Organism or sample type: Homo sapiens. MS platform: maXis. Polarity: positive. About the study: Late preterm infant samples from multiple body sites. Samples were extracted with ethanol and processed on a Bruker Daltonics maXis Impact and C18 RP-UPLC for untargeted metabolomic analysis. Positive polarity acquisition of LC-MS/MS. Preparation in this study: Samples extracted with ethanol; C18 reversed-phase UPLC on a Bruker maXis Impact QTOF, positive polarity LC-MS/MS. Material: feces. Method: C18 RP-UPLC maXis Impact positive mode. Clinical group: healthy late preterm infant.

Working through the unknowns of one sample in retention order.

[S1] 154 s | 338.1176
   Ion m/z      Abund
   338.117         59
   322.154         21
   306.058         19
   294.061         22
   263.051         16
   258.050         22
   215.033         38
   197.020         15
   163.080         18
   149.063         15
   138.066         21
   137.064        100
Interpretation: Ranked ion formulas (unconfirmed): C16H18F2N3OS+ (score 0.87, explains 84%). The first would be C16H17F2N3OS as [M+H]+.

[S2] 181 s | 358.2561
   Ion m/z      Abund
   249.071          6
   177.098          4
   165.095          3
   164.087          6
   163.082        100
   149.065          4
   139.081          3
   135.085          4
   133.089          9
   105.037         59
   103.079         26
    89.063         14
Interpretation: Ion formula probably C19H36NO5+. The call may need more than this one scan. Some main peaks are unassigned, so the spectrum may be mixed.

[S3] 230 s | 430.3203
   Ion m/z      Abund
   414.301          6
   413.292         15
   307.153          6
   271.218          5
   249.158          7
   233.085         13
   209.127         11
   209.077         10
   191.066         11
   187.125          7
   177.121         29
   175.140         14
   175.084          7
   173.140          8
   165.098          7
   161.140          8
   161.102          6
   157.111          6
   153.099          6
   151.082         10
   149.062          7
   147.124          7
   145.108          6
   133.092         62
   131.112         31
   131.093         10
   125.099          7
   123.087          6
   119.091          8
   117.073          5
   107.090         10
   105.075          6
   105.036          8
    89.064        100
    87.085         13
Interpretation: Precursor loses NH3 to 413.292. Low-mass fragments fit 161.140 C6H17N4O+, 147.124 C5H15N4O+.

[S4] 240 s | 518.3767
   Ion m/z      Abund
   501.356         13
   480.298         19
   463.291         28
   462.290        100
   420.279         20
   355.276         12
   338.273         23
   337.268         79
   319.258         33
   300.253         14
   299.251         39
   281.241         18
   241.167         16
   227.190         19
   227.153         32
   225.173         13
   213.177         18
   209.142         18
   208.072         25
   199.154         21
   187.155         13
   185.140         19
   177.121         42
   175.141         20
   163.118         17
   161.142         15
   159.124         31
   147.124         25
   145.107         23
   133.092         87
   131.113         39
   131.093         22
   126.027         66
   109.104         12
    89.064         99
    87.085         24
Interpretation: Low-mass fragments fit 161.142 C6H17N4O+, 147.124 C5H15N4O+.

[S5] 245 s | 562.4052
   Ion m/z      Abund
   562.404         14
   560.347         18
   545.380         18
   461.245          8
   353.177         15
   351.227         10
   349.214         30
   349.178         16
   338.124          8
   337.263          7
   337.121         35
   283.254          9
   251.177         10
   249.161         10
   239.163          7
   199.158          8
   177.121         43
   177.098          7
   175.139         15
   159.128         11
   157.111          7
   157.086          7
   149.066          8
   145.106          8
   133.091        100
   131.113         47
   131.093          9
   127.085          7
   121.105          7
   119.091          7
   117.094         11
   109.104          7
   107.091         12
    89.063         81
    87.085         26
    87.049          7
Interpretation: Precursor loses NH3 to 545.380.

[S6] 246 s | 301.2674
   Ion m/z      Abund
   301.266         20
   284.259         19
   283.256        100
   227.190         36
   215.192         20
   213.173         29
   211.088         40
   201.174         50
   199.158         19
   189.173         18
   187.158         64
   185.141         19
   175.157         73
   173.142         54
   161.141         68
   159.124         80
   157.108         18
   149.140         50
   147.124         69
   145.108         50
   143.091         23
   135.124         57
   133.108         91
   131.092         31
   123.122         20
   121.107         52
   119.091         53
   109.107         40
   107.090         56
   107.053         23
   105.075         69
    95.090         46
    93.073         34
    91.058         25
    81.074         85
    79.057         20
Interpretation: Precursor loses H2O to 283.256. Low-mass fragments fit 149.140 C5H17N4O+, 147.124 C5H15N4O+.

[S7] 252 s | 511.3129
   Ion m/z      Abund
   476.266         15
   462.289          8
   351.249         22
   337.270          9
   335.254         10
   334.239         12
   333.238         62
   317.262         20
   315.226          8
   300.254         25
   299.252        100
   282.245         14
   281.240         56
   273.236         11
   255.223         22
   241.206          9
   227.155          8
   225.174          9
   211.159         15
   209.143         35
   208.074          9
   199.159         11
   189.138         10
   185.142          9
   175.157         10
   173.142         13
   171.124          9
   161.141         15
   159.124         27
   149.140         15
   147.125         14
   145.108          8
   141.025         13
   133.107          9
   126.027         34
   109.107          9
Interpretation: Low-mass fragments fit 161.141 C6H17N4O+, 149.140 C5H17N4O+, 147.125 C5H15N4O+.
